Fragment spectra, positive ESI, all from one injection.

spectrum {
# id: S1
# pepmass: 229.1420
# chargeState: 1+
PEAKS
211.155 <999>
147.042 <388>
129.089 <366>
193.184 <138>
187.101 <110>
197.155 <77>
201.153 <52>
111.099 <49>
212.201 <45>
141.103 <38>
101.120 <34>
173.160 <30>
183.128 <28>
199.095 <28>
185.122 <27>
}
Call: Ion formula probably C12H21O4+. A better scan would help confirm this. Some main peaks are unassigned, so the spectrum may be mixed. Observed at 10.6 min.

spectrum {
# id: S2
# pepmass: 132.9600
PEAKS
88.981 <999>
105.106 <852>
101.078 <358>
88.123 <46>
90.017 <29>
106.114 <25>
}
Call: Likely inorganic or metal-containing ion. A better scan would help confirm this. (p = 0.78). Observed at 10.6 min.

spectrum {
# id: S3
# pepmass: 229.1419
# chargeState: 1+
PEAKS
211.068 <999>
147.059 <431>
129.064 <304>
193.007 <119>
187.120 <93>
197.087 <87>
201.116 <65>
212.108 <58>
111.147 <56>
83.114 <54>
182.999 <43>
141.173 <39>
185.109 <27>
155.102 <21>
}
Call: Ion formula probably C12H21O4+. A better scan would help confirm this. Some main peaks are unassigned, so the spectrum may be mixed. Observed at 10.6 min.

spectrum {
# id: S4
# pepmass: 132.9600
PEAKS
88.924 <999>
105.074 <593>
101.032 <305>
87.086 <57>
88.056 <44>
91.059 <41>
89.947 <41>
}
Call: Likely inorganic or metal-containing ion. A better scan would help confirm this. (p = 0.78). Observed at 10.6 min.

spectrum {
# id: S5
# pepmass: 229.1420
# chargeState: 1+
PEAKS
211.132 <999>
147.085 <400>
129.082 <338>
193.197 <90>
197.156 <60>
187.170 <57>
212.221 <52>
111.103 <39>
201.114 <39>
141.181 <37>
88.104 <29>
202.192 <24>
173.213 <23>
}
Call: Ion formula probably C12H21O4+. A better scan would help confirm this. (p = 0.72). Observed at 10.6 min.
Peaks: 211.132: C12H19O3+

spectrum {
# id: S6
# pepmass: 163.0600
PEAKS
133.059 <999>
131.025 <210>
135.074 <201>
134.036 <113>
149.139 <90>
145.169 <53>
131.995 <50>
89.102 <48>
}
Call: Ion formula probably C6H11O5+. A better scan would help confirm this. Some main peaks are unassigned, so the spectrum may be mixed. Observed at 10.6 min.

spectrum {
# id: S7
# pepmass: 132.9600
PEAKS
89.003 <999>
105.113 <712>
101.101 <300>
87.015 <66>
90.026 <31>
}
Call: Likely inorganic or metal-containing ion. A better scan would help confirm this. (p = 0.78). Observed at 10.6 min.

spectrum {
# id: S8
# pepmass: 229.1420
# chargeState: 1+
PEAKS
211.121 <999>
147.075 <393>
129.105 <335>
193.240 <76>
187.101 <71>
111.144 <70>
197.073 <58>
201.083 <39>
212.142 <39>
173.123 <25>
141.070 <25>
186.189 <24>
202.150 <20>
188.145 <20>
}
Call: Ion formula probably C12H21O4+. A better scan would help confirm this. Some main peaks are unassigned, so the spectrum may be mixed. Observed at 10.6 min.

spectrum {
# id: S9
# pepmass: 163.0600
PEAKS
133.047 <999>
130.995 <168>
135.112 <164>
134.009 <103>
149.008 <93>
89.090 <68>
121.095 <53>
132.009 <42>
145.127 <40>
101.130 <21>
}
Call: Ion formula probably C6H11O5+. A better scan would help confirm this. Observed at 10.6 min.

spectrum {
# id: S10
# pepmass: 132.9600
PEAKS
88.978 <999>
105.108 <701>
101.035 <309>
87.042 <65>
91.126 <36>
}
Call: Likely inorganic or metal-containing ion. A better scan would help confirm this. (p = 0.78). Observed at 10.6 min.

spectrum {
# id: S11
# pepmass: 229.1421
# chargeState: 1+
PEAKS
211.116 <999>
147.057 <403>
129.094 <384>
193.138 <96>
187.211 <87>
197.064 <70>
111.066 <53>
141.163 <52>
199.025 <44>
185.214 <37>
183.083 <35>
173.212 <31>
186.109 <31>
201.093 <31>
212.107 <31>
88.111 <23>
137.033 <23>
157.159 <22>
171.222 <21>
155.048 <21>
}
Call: Composition C12H21O4+; not identified further. A better scan would help confirm this. Some main peaks are unassigned, so the spectrum may be mixed. Observed at 10.6 min.

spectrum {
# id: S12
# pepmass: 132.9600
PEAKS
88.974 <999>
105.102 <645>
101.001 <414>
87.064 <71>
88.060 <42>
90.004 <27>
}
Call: Likely inorganic or metal-containing ion. A better scan would help confirm this. (p = 0.78). Observed at 10.6 min.

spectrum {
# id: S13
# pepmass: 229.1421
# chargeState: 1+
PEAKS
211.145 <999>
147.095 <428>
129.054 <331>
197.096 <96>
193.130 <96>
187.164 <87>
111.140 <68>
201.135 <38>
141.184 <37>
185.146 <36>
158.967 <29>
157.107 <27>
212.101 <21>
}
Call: Ion formula probably C12H21O4+. A better scan would help confirm this. Some main peaks are unassigned, so the spectrum may be mixed. Observed at 10.6 min.

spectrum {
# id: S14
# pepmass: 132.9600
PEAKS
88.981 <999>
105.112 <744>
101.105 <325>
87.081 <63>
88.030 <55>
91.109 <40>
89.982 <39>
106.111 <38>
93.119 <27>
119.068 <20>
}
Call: Likely inorganic or metal-containing ion. A better scan would help confirm this. (p = 0.78). Observed at 10.6 min.

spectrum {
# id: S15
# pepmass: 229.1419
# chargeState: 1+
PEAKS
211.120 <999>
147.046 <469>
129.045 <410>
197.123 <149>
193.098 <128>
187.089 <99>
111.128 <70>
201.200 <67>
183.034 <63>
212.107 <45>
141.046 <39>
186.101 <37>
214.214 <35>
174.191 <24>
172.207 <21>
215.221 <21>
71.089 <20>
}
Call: Ion formula probably C12H21O4+. A better scan would help confirm this. Some main peaks are unassigned, so the spectrum may be mixed. Observed at 10.7 min.

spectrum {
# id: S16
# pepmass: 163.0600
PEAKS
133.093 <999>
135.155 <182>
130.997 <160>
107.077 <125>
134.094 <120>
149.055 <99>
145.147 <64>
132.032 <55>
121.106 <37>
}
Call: Ion formula probably C6H11O5+. A better scan would help confirm this. Some main peaks are unassigned, so the spectrum may be mixed. Observed at 10.7 min.

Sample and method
Species: Homo sapiens
MS platform: LTQ Orbitrap Velos (Thermo Scientific)
Study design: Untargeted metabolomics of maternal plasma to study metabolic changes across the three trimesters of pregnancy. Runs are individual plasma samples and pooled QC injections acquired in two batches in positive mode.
Material: maternal plasma
Data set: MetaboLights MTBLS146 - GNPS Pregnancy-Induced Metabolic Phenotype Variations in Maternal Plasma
Tags: Homo sapiens
